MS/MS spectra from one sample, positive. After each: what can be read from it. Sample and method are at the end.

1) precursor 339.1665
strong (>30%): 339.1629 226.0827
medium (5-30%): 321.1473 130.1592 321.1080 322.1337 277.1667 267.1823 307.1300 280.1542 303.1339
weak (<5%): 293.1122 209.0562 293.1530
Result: By mass alone: 130.1592 C8H20N+. No formula scored well. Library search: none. It comes off at 2.5 min.

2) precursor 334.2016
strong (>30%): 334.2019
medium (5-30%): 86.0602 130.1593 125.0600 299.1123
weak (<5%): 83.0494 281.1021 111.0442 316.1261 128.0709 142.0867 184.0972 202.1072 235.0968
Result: Best ion formula, uncertain: C19H28NO4+. Estimated probability 0.82. It comes off at 2.6 min.
Peak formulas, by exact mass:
83.0494: C5H7O+
86.0602: C4H8NO+
111.0442: C6H7O2+
125.0600: C7H9O2+
128.0709: C6H10NO2+
130.1593: C8H20N+
142.0867: C7H12NO2+
184.0972: C9H14NO3+
202.1072: C9H16NO4+
235.0968: C13H15O4+
334.2019: C19H28NO4+ (precursor)

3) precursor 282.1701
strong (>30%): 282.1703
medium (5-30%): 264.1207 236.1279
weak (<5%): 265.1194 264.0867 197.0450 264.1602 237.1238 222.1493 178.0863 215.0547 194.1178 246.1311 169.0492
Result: C15H24NO4+; most likely C15H23NO4 as [M+H]+. No structure assigned. Estimated probability 0.84. It comes off at 1.5 min.
Peak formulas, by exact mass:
169.0492: C8H9O4+
178.0863: C10H12NO2+
194.1178: C11H16NO2+
222.1493: C13H20NO2+
236.1279: C13H18NO3+
264.1602: C15H22NO3+
282.1703: C15H24NO4+ (precursor)

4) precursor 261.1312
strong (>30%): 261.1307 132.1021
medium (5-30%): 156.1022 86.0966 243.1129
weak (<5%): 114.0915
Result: By mass alone: 156.1022 C8H14NO2+, 132.1021 C6H14NO2+, 114.0915 C6H12NO+, 86.0966 C5H12N+. No formula scored well. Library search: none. It comes off at 2.3 min.

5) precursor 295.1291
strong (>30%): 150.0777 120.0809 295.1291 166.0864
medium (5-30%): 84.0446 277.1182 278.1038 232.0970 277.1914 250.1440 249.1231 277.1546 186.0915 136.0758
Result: Likely Glutamylphenylalanine, NC(CCC(=O)NC(Cc1ccccc1)C(=O)O)C(=O)O (C14H18N2O5, [M+H]+). Estimated probability 0.77. It comes off at 3.0 min.
Structure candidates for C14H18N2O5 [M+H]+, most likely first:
Glutamylphenylalanine, NC(CCC(=O)NC(Cc1ccccc1)C(=O)O)C(=O)O 0.77
not listed 0.23
Peak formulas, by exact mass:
84.0446: C4H6NO+
120.0809: C8H10N+ phenylalanine immonium
136.0758: C8H10NO+
166.0864: C9H12NO2+ (piece *NC(Cc1ccccc1)C(=O)O)
186.0915: C12H12NO+
232.0970: C13H14NO3+
249.1231: C13H17N2O3+
277.1182: C14H17N2O4+
295.1291: C14H19N2O5+ (precursor)

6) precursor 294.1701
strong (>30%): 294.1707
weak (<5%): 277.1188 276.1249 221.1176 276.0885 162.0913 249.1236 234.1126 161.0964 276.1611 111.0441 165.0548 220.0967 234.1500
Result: Best ion formula, uncertain: C16H24NO4+. Estimated probability 0.89. It comes off at 1.7 min.
Peak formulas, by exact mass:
111.0441: C6H7O2+
161.0964: C11H13O+
162.0913: C10H12NO+
165.0548: C9H9O3+
220.0967: C12H14NO3+
221.1176: C13H17O3+
234.1126: C13H16NO3+
234.1500: C14H20NO2+
294.1707: C16H24NO4+ (precursor)

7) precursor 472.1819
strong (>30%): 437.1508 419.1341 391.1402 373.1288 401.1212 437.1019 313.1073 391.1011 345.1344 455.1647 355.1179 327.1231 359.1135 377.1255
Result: The ion is C21H30NO11+. Estimated probability 1.00. It comes off at 3.5 min.
Peak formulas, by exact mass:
313.1073: C18H17O5+
327.1231: C19H19O5+
345.1344: C19H21O6+
355.1179: C20H19O6+
359.1135: C19H19O7+
373.1288: C20H21O7+
391.1402: C20H23O8+
419.1341: C21H23O9+

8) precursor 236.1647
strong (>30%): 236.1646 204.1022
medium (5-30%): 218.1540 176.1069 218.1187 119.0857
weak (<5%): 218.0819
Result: Best ion formula, uncertain: C14H22NO2+. It comes off at 3.7 min.

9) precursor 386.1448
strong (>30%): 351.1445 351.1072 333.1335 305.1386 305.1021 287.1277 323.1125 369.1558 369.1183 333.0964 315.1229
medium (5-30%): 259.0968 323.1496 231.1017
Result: C17H24NO9+; most likely C17H20O9 as [M+NH4]+. No structure assigned. Estimated probability 0.95. It comes off at 3.8 min.
Peak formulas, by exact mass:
231.1017: C14H15O3+
259.0968: C15H15O4+
305.1021: C16H17O6+
323.1125: C16H19O7+
333.0964: C17H17O7+
351.1072: C17H19O8+
369.1183: C17H21O9+

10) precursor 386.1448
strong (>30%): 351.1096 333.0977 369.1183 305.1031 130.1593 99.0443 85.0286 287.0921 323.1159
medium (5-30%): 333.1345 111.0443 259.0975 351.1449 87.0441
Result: C17H24NO9+; most likely C17H20O9 as [M+NH4]+. No structure assigned. Estimated probability 0.95. It comes off at 2.3 min.
Peak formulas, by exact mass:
85.0286: C4H5O2+
87.0441: C4H7O2+
99.0443: C5H7O2+
111.0443: C6H7O2+
259.0975: C15H15O4+
287.0921: C16H15O5+
305.1031: C16H17O6+
333.0977: C17H17O7+
369.1183: C17H21O9+

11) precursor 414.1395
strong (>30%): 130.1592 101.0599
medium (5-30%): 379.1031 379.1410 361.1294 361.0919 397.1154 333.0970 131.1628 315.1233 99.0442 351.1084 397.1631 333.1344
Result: C18H24NO10+; most likely C18H20O10 as [M+NH4]+. No structure assigned. It comes off at 2.8 min.

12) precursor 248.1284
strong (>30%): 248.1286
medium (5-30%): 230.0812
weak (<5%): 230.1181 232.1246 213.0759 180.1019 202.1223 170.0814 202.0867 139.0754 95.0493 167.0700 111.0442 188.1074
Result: The ion is C14H18NO3+. Estimated probability 0.99. It comes off at 1.2 min.
Peak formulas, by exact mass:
95.0493: C6H7O+
111.0442: C6H7O2+
139.0754: C8H11O2+
167.0700: C9H11O3+
170.0814: C8H12NO3+
180.1019: C10H14NO2+
188.1074: C12H14NO+
202.0867: C12H12NO2+
202.1223: C13H16NO+
230.1181: C14H16NO2+
248.1286: C14H18NO3+ (precursor)

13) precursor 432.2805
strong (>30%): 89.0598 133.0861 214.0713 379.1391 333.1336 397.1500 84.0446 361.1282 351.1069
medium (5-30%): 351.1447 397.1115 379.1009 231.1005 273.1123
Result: The ion is C18H42NO10+. Some main peaks are unassigned, so the spectrum may be mixed. It comes off at 3.8 min.

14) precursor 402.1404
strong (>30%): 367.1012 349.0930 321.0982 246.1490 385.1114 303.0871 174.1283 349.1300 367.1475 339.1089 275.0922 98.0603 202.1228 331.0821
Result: Best ion formula, uncertain: C17H24NO10+. This scan alone may not settle the call. Estimated probability 0.71. It comes off at 2.0 min.
Peak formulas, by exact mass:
174.1283: C12H16N+
202.1228: C13H16NO+
246.1490: C15H20NO2+
275.0922: C15H15O5+
303.0871: C16H15O6+
321.0982: C16H17O7+
331.0821: C17H15O7+
349.0930: C17H17O8+

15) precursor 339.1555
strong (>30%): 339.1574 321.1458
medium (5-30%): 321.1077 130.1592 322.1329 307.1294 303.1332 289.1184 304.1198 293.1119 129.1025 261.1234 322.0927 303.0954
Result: Mass differences fit H2O to 321.1458, CH4O to 307.1294. By mass alone: 130.1592 C8H20N+, 129.1025 C6H13N2O+. No formula scored well. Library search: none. It comes off at 2.6 min.

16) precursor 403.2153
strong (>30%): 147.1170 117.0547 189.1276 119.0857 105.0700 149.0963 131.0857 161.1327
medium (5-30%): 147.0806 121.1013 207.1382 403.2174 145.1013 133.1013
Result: By mass alone: 161.1327 C12H17+, 149.0963 C10H13O+, 147.1170 C11H15+, 145.1013 C11H13+, 133.1013 C10H13+, 131.0857 C10H11+, 121.1013 C9H13+, 119.0857 C9H11+, 117.0547 C5H9O3+, 105.0700 C8H9+. Candidate ion formulas, none certain: C20H35O6S+ (score 0.28, explains 100%). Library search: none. It comes off at 3.3 min.

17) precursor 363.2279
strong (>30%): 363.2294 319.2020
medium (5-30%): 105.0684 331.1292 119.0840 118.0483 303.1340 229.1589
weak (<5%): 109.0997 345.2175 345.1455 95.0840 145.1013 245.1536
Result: Best ion formula, uncertain: C20H31N2O4+. Another ion of the same compound would help confirm this. It comes off at 3.0 min.

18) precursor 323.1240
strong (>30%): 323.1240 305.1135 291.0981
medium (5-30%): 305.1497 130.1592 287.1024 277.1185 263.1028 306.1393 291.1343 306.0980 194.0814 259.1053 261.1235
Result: Best ion formula, uncertain: C15H19N2O6+. Estimated probability 0.53. It comes off at 2.6 min.
Peak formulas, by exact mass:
194.0814: C10H12NO3+
259.1053: C11H17NO6+•
261.1235: C14H17N2O3+
263.1028: C13H15N2O4+
277.1185: C14H17N2O4+
287.1024: C15H15N2O4+
291.0981: C14H15N2O5+
305.1135: C15H17N2O5+
306.0980: C15H16NO6+
323.1240: C15H19N2O6+ (precursor)

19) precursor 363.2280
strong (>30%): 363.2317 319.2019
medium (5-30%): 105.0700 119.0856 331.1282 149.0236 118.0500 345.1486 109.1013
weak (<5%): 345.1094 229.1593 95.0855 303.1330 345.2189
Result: Candidate ion formulas, none certain: C20H31N2O4+ (score 0.89, explains 63%). Top candidate: [M+H]+ of C20H30N2O4. If C20H31N2O4+: peaks explained: 319.2019 C18H27N2O3+, 229.1593 C16H21O+, 149.0236 C8H5O3+, 119.0856 C9H11+, 118.0500 C4H8NO3+, 109.1013 C8H13+, 105.0700 C8H9+, 95.0855 C7H11+. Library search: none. It comes off at 2.2 min.

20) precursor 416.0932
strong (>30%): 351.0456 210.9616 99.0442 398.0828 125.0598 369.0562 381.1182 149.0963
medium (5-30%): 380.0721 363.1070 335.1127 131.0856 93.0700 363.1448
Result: Reads as metal adduct ion. Estimated probability 0.50. It comes off at 3.6 min.

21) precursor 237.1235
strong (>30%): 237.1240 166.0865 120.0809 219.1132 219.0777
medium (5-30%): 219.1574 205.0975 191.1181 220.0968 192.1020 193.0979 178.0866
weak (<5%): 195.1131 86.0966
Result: [M+H]+ of C12H16N2O3; a weak lead is Ala-phe, CC(N)C(=O)NC(Cc1ccccc1)C(=O)O or something close to it. Estimated probability 0.54. It comes off at 2.5 min.
Peak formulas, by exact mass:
86.0966: C5H12N+
120.0809: C8H10N+
166.0865: C9H12NO2+
178.0866: C10H12NO2+
191.1181: C11H15N2O+
192.1020: C11H14NO2+
193.0979: C10H13N2O2+
195.1131: C10H15N2O2+
205.0975: C11H13N2O2+
219.1132: C12H15N2O2+
220.0968: C12H14NO3+
237.1240: C12H17N2O3+ (precursor)

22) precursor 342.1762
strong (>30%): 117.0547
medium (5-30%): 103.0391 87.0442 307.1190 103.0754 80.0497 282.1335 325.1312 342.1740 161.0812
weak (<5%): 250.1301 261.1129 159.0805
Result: [M+NH4]+ of C13H24O9; a weak lead is COC(=O)COCCOCCOCCOCCOCC(=O)O or something close to it. Likely class: Carboxylic acids and derivatives. Estimated probability 0.50. It comes off at 3.8 min.
Structure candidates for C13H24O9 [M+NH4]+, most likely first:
COC(=O)COCCOCCOCCOCCOCC(=O)O 0.24
not listed 0.76
Peak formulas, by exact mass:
87.0442: C4H7O2+
103.0391: C4H7O3+
103.0754: C5H11O2+
117.0547: C5H9O3+
159.0805: C11H11O+
161.0812: C7H13O4+
342.1740: C13H28NO9+ (precursor)

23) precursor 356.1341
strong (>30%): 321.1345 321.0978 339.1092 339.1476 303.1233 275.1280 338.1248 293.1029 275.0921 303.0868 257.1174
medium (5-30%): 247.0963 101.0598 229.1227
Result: The ion is C16H22NO8+. Estimated probability 0.94. It comes off at 3.4 min.
Peak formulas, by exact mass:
101.0598: C5H9O2+
229.1227: C15H17O2+
247.0963: C14H15O4+
275.0921: C15H15O5+
293.1029: C15H17O6+
303.0868: C16H15O6+
321.0978: C16H17O7+
338.1248: C16H20NO7+

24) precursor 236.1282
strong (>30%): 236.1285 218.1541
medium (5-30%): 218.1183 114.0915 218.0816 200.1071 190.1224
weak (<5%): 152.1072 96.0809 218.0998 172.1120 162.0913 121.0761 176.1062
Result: The ion is C13H18NO3+. It comes off at 2.3 min.

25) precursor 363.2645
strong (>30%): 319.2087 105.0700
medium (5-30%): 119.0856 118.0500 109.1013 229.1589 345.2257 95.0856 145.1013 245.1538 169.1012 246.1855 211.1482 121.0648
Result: Best ion formula, uncertain: C21H35N2O3+. Estimated probability 0.78. It comes off at 3.9 min.
Peak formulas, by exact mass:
95.0856: C7H11+
105.0700: C8H9+
109.1013: C8H13+
118.0500: C4H8NO3+
119.0856: C9H11+
121.0648: C8H9O+
145.1013: C11H13+
169.1012: C13H13+
229.1589: C16H21O+
245.1538: C16H21O2+
246.1855: C16H24NO+

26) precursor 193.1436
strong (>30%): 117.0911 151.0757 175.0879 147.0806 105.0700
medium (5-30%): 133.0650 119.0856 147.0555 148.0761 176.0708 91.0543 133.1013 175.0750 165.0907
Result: By mass alone: 117.0911 C6H13O2+. No formula scored well. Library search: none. It comes off at 3.4 min.

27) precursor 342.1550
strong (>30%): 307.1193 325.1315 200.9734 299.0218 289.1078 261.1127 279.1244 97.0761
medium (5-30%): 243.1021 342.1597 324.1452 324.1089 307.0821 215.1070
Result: The ion is C16H24NO7+. It comes off at 3.5 min.

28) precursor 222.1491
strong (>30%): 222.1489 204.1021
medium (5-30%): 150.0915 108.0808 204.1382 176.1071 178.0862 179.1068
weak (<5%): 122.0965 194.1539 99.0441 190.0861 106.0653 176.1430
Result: The ion is C13H20NO2+. Estimated probability 1.00. It comes off at 3.1 min.
Peak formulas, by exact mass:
99.0441: C5H7O2+
106.0653: C7H8N+
108.0808: C7H10N+
122.0965: C8H12N+
150.0915: C9H12NO+
176.1071: C11H14NO+
176.1430: C12H18N+
178.0862: C10H12NO2+
179.1068: C11H15O2+
194.1539: C12H20NO+
204.1382: C13H18NO+
222.1489: C13H20NO2+ (precursor)

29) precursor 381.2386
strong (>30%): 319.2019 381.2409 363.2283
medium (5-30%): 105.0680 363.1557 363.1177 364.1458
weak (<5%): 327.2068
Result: Best ion formula, uncertain: C20H33N2O5+. Estimated probability 0.76. It comes off at 3.0 min.
Peak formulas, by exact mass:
319.2019: C18H27N2O3+
327.2068: C20H27N2O2+
363.2283: C20H31N2O4+
381.2409: C20H33N2O5+ (precursor)

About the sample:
Source given for the study: Ocean Environmental Samples
Mass spectrometer: Q Exactive
Method: Q Exactive LC-MS
Study: 220420 PlumesBlooms EnvMetabOrbi
